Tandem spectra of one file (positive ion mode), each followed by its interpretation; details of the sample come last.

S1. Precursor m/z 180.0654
105.0330	100	C7H5O+ benzoyl
150.0903	27
162.0548	23	C9H8NO2+
143.0217	15
80.0490	13	C5H6N+
156.9665	11
70.9210	9
51.9131	6
129.0540	6
168.1943	6
Assignment: Likely Hippuric acid, O=C(O)CNC(=O)c1ccccc1 (C9H9NO3, [M+H]+). Likely class: Benzene and substituted derivatives. (p = 0.86). RT = 5.5 min.
Candidates for C9H9NO3 [M+H]+, with the chance of each: Hippuric acid, O=C(O)CNC(=O)c1ccccc1, p=86%; other, p=14%

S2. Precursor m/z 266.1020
130.0494	100	C5H8NO3+
248.0911	34	C13H14NO4+
148.0601	10	C5H10NO4+
173.0426	7
220.0959	6	C12H14NO3+
143.0110	5
262.8102	5
84.0439	5	C4H6NO+
199.8469	4
70.9210	3
76.9082	3
242.2888	2
194.7955	2
93.0509	2
80.9487	2
Assignment: [M+H]+ of C13H15NO5; best candidate, uncertain: N-Phenylacetylglutamic acid, O=C(O)CCC(NC(=O)Cc1ccccc1)C(=O)O. Likely class: Carboxylic acids and derivatives. (p = 0.51). RT = 5.5 min.
Candidates for C13H15NO5 [M+H]+, with the chance of each: N-Phenylacetylglutamic acid, O=C(O)CCC(NC(=O)Cc1ccccc1)C(=O)O, p=51%; other, p=49%

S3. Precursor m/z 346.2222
241.1429	100	C13H21O4+
185.1166	35	C10H17O3+
139.1108	22	C9H15O+
287.1491	20	C14H23O6+
269.1384	18	C14H21O5+
307.6810	11
343.2524	11
191.7677	10
262.8012	10
157.1217	9	C9H17O2+
314.8338	7
236.2390	7
199.8486	6
143.0341	6
314.7773	5
156.9793	5
314.6723	5
314.7302	5
314.9367	5
256.0078	4
138.0332	4
85.0443	4
Assignment: Likely formula C17H28O6 ([M+NH4]+, ion C17H32NO6+). (p = 0.90). RT = 5.9 min

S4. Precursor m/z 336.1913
261.1593	100	C15H21N2O2+
233.1647	25	C14H21N2O+
262.8117	7
143.0268	5
314.9595	4
199.8493	4
314.8616	4
262.8719	3
315.0009	3
307.6669	3
170.9732	3
281.3188	3
95.9460	2
254.7863	2
200.0021	2
323.8219	2
156.9731	2
Assignment: Best ion formula, uncertain: C17H26N3O4+. (p = 0.68). RT = 5.9 min

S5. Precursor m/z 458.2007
265.1429	100	C15H21O4+
247.1323	65	C15H19O3+
151.0748	21	C9H11O2+
262.8001	5
343.2492	4
229.1230	4
199.8455	4
143.0256	3
353.1789	3
314.8214	3
314.9968	3
307.6680	3
348.9276	3
314.6766	3
282.1688	3
143.0530	2
314.9410	2
262.8197	2
420.2753	2
Assignment: Likely formula C21H28O10 ([M+NH4]+, ion C21H32NO10+). This scan alone may not settle the call. (p = 0.71). RT = 6.0 min

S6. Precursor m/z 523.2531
329.2104	100	C21H29O3+
311.2000	20	C21H27O2+
467.2104	13
347.2190	8
262.8062	7
143.0305	6
307.6712	5
199.8513	5
343.2535	5
156.9764	5
247.1332	5	C15H19O3+
383.7893	4
314.7774	4
348.9389	4
314.8976	3
168.1971	3
279.7252	3
265.1950	3
384.6776	3
332.1086	3
299.3565	3
257.1866	3
163.1128	3
182.1076	3
343.2241	3
167.1472	3
293.1942	3
Assignment: Best ion formula, uncertain: C27H39O10+. This scan alone may not settle the call. (p = 0.73). RT = 6.2 min

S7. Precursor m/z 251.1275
233.1169	100	C14H17O3+
174.9915	28
205.1330	24
98.9838	18
134.0959	13
70.9210	7
173.0629	6
199.8481	6
173.0836	6
192.1002	6
143.0284	5
76.9178	5
143.0387	4
82.8721	4
78.0859	4
156.9761	4
234.2406	4
124.9945	4
55.0130	4
Assignment: Best ion formula, uncertain: C14H19O4+. (p = 0.79). RT = 6.3 min

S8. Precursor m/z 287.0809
177.0669	100	C7H14O3P+
143.0275	6
262.7967	6
76.9174	3
199.8444	3
156.9735	3
262.7548	3
80.0923	2
283.7650	2
80.0621	2
147.8217	2
77.9784	2
Assignment: Best ion formula, uncertain: C9H21O6P2+. This scan alone may not settle the call. (p = 0.57). RT = 6.3 min.
Candidates for C9H20O6P2 [M+H]+, with the chance of each: CCC1(COP(C)(=O)OC)COP(C)(=O)OC1, p=37%; other, p=63%

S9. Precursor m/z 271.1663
254.1383	100	C13H20NO4+
130.0495	44	C5H8NO3+
129.0655	36	C5H9N2O2+
253.1547	18	C13H21N2O3+
147.0760	17	C5H11N2O3+
125.0958	17	C8H13O+
101.0705	7	C4H9N2O+
84.0442	7	C4H6NO+
225.1586	4
226.1428	4
253.1959	3
142.1228	3
83.0600	3
143.0242	2
262.8000	2
Assignment: Likely the lipid FA 8:1 amide of glutamine (C13H22N2O4, [M+H]+). (p = 0.73). RT = 6.5 min

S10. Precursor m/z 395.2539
377.2433	100	C21H33N2O4+
169.1330	19	C9H17N2O+
262.8000	17
343.2487	15
199.8478	10
143.0264	10
314.8053	10
348.9319	10
315.0037	9
383.7872	9
351.1835	7
143.0371	7
279.0467	6
108.8985	5
302.3052	5
254.0061	5
97.9592	5
Assignment: Best ion formula, uncertain: C21H35N2O5+. (p = 0.73). RT = 6.6 min

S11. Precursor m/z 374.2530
297.1689	100	C16H25O5+
135.1163	13	C10H15+
153.1272	10	C10H17O+
213.0749	8
195.1372	8	C12H19O2+
149.1324	7	C11H17+
177.1263	6	C12H17O+
213.1482	6	C12H21O3+
262.8010	4
279.1597	4
171.1384	4
143.0315	3
343.2510	3
199.8501	2
314.8663	2
307.6749	2
314.9751	2
Assignment: Best ion formula, uncertain: C19H36NO6+. (p = 0.61). RT = 6.6 min

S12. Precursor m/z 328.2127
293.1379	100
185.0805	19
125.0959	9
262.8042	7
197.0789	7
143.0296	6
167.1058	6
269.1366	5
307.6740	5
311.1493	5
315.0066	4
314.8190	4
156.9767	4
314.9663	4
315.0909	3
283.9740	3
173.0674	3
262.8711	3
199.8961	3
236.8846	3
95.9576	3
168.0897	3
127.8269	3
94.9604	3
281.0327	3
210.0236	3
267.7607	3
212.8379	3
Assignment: Best ion formula, uncertain: C17H30NO5+. This scan alone may not settle the call. Much of the strong signal is not assigned to this ion. RT = 6.7 min

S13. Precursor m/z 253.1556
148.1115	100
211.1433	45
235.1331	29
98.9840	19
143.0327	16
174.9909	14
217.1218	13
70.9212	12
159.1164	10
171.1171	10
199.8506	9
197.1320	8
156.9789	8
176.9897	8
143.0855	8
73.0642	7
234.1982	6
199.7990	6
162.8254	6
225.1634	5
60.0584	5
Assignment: No confident match or formula. RT = 6.7 min

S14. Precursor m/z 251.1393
192.1014	100	C11H14NO2+
174.9918	33
98.9836	19
167.1070	17	C10H15O2+
148.1114	14	C10H14N+
143.0302	13
233.1169	12
146.0958	9	C10H12N+
149.0956	8	C10H13O+
70.9210	7
134.0954	7	C9H12N+
76.9185	7
199.8459	6
170.9676	6
190.7817	5
85.1075	5
205.7861	5
190.8162	4
100.1156	4
179.0699	4	C10H11O3+
141.0511	4
Assignment: Best ion formula, uncertain: C13H19N2O3+. (p = 0.63). RT = 6.8 min

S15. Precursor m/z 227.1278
167.0698	100	C9H11O3+
209.1168	37	C12H17O3+
143.0299	7
70.9209	6
145.1002	5	C11H13+
171.1164	5
129.0541	5	C6H9O3+
199.8473	4
51.9122	4
190.8569	3
191.1792	3
76.9184	3
123.1168	3
66.0326	3
89.9217	3
Assignment: Likely formula C12H18O4 ([M+H]+, ion C12H19O4+). (p = 0.81). RT = 6.8 min

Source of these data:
Organism: Homo sapiens
MS platform: LTQ Orbitrap
Run details: method: positive ionization, DDA, LTQ Orbitrap; time: 360 min; material: urine; treatment: blueberry (Vaccinium corymbosum) supplement
Dataset: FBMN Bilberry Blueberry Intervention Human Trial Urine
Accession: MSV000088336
